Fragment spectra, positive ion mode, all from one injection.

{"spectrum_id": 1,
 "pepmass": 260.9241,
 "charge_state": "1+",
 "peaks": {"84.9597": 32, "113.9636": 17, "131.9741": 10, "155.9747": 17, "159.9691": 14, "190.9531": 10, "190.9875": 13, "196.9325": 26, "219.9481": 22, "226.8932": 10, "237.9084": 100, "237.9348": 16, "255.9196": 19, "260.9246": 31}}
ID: Likely inorganic or metal-containing ion. Estimated probability 0.80. tR 742 s.

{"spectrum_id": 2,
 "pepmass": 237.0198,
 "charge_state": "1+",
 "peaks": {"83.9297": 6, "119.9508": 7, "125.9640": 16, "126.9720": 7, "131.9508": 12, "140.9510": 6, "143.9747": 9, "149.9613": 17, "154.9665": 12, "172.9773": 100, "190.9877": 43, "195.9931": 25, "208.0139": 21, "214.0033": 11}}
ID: Likely inorganic or metal-containing ion. A better scan would help confirm this. Estimated probability 0.78. tR 742 s.

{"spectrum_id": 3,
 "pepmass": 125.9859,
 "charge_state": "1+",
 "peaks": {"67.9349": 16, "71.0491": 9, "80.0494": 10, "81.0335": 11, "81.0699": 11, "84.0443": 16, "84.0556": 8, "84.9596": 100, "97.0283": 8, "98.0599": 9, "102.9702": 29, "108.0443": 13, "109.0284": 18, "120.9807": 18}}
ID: Probably not a sample metabolite as such: calcium adduct ion, CaC3H4NO2+. Estimated probability 0.65. tR 742 s.

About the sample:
Instrument: Q Exactive
Preparation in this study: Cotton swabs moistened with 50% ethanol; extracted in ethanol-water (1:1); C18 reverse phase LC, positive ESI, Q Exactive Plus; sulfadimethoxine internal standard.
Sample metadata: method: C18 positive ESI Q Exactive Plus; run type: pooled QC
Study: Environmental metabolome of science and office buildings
